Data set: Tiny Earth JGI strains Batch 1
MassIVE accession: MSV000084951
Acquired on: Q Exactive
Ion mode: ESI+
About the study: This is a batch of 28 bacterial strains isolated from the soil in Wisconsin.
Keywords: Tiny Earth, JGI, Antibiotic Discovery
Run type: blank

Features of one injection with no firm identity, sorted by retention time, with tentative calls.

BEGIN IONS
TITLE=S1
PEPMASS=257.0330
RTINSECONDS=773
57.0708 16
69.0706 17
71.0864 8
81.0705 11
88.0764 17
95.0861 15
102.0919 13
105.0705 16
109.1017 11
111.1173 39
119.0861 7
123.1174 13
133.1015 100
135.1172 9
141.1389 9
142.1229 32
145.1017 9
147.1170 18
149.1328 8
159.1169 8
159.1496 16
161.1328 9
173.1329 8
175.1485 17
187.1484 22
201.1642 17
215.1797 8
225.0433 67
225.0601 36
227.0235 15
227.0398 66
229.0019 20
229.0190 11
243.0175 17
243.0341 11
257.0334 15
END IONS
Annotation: Mass differences fit C2H4 to 229.0019, CH2O to 227.0235. By mass alone: 105.0705 C8H9+, 81.0705 C6H9+, 71.0864 C5H11+, 69.0706 C5H9+, 57.0708 C4H9+. Formula: undetermined. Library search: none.

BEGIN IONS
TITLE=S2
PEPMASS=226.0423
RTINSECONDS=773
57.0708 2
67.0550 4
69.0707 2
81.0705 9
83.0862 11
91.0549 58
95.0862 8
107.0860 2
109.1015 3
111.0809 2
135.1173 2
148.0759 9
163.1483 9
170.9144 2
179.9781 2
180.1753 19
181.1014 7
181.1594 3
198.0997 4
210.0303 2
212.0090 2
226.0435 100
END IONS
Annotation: Formula: undetermined. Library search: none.

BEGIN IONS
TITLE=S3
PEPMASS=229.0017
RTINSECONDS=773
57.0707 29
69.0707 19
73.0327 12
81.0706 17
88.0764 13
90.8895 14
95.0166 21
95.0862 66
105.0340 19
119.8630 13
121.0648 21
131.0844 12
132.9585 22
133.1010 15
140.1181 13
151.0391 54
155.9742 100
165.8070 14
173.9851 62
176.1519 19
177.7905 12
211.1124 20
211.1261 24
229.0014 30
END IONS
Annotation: Formula: undetermined. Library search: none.

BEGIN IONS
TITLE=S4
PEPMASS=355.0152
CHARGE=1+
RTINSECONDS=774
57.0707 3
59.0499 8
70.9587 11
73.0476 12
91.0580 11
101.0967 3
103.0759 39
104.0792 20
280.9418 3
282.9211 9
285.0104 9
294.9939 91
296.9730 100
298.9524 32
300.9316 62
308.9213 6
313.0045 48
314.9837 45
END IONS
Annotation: Mass differences fit C2H2O to 313.0045, C4H8 to 298.9524, C2H4O2 to 294.9939. By mass alone: 103.0759 C5H11O2+, 59.0499 C3H7O+. Formula: undetermined. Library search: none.

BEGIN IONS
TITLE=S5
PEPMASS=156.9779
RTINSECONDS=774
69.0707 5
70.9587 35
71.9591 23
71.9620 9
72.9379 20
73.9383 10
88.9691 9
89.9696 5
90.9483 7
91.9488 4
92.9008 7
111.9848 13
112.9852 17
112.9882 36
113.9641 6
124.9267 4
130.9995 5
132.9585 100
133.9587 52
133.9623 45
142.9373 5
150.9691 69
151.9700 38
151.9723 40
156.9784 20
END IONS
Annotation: Likely inorganic or metal-containing ion. Confidence 0.80.

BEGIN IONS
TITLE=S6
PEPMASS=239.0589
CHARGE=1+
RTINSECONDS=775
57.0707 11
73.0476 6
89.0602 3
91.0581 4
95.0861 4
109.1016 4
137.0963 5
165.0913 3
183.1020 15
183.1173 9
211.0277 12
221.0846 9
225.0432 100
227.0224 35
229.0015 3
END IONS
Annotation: Likely siloxane background ion. Confidence 0.95.

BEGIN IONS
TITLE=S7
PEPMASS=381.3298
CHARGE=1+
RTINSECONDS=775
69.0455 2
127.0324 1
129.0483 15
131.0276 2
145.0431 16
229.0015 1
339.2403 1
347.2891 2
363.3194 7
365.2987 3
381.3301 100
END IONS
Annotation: Mass differences fit H2O to 363.3194. By mass alone: 69.0455 C3H5N2+. Formula: undetermined. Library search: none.

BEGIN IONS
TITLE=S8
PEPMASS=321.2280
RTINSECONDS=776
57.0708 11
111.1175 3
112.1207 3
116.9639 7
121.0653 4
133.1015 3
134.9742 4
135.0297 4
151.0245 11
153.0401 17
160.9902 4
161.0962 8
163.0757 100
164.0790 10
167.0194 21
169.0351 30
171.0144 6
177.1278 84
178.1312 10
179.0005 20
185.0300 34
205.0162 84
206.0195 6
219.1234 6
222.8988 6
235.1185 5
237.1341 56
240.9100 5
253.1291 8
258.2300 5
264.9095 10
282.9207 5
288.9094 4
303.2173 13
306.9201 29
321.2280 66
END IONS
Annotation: Mass differences fit H2O to 303.2173. By mass alone: 57.0708 C4H9+. Formula: undetermined. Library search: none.

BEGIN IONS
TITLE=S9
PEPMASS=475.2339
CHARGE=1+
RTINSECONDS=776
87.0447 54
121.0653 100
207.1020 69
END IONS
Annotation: Ion formula probably C26H35O8+. Confidence 0.65.
Peak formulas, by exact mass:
- 87.0447 = C4H7O2+
- 121.0653 = C8H9O+
- 207.1020 = C12H15O3+
Ranked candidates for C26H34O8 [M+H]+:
- Cc1cc(CCC(=O)OCCOCCOCCOC(=O)CCc2ccc(O)c(C)c2)ccc1O: 22%
- COc1ccc(CCC(=O)OCCOCCOCCOC(=O)CCc2ccc(OC)cc2)cc1 (in silico): 5%
- not listed: 73%

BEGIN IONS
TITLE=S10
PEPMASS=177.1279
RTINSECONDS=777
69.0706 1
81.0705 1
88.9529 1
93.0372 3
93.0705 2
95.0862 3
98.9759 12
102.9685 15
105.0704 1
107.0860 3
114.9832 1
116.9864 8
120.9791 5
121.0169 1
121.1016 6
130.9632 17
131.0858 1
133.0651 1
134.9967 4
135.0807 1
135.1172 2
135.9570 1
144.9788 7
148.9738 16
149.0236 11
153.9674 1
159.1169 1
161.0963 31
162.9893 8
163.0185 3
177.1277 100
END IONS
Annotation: Ion formula probably C12H17O+.

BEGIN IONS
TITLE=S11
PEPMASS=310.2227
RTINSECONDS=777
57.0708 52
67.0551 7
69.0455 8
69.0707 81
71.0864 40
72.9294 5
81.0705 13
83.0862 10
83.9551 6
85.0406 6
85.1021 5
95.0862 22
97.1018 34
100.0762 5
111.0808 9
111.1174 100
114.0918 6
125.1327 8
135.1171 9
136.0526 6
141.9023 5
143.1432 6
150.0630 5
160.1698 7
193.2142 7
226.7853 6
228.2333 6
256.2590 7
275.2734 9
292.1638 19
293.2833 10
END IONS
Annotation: Likely formula C14H28O6 ([M+NH4]+, ion C14H32NO6+). Confidence 0.81.
Peak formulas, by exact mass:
- 57.0708 = C4H9+
- 67.0551 = C5H7+
- 69.0707 = C5H9+
- 71.0864 = C5H11+
- 81.0705 = C6H9+
- 83.0862 = C6H11+
- 85.1021 = C6H13+
- 95.0862 = C7H11+
- 97.1018 = C7H13+
- 111.0808 = C7H11O+
- 111.1174 = C8H15+
- 125.1327 = C9H17+
- 135.1171 = C10H15+
- 143.1432 = C9H19O+
- 160.1698 = C9H22NO+

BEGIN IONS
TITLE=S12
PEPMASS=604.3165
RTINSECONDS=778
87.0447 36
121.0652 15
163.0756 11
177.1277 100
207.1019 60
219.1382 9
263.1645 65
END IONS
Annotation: Candidate ion formulas, none certain: C29H50NO10S+ 0.71. Under C29H50NO10S+: fragments: 263.1645 C16H23O3+, 219.1382 C14H19O2+, 207.1019 C12H15O3+, 177.1277 C12H17O+, 163.0756 C10H11O2+, 121.0652 C8H9O+, 87.0447 C4H7O2+. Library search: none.

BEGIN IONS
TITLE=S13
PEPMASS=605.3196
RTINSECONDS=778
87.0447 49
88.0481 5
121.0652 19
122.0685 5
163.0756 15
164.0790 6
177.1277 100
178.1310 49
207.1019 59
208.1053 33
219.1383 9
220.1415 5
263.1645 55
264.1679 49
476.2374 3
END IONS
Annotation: By mass alone: 121.0652 C8H9O+, 87.0447 C4H7O2+. Formula: undetermined. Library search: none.

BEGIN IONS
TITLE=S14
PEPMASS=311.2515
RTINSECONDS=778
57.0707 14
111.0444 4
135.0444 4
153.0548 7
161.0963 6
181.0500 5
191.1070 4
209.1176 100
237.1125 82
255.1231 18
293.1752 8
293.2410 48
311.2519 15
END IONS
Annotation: Mass differences fit H2O to 293.2410. By mass alone: 57.0707 C4H9+. Formula: undetermined. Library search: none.

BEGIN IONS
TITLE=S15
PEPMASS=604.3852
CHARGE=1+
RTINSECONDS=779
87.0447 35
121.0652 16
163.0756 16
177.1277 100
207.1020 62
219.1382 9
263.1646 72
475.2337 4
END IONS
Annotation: [M+NH4]+ of C34H50O8, probably Cc1cc(CCC(=O)OCCOCCOCCOC(=O)CCc2cc(C)c(O)c(C(C)(C)C)c2)cc(C(C)(C)C)c1O. Likely class: Benzene and substituted derivatives. Confidence 0.73.
Peak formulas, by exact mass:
- 87.0447 = C4H7O2+
- 121.0652 = C8H9O+
- 163.0756 = C10H11O2+
- 177.1277 = C12H17O+ (*Cc1cc(C)c(O)c(C(C)(C)C)c1)
- 207.1020 = C12H15O3+
- 219.1382 = C14H19O2+ (*C(=O)CCc1cc(C)c(O)c(C(C)(C)C)c1)
- 263.1646 = C16H23O3+ (*CCOC(=O)CCc1cc(C)c(O)c(C(C)(C)C)c1)
Ranked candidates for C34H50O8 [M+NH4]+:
- Cc1cc(CCC(=O)OCCOCCOCCOC(=O)CCc2cc(C)c(O)c(C(C)(C)C)c2)cc(C(C)(C)C)c1O: 73%
- not listed: 27%

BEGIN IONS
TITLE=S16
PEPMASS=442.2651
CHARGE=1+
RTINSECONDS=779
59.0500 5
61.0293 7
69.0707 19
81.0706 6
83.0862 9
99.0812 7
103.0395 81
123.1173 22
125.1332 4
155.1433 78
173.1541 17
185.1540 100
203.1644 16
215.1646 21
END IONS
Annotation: Likely formula C19H36O10 ([M+NH4]+, ion C19H40NO10+). Confidence 0.86.
Peak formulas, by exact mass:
- 59.0500 = C3H7O+
- 61.0293 = C2H5O2+
- 69.0707 = C5H9+
- 81.0706 = C6H9+
- 83.0862 = C6H11+
- 99.0812 = C6H11O+
- 103.0395 = C4H7O3+
- 123.1173 = C9H15+
- 125.1332 = C9H17+
- 155.1433 = C10H19O+
- 173.1541 = C10H21O2+
- 185.1540 = C11H21O2+
- 203.1644 = C11H23O3+
- 215.1646 = C12H23O3+
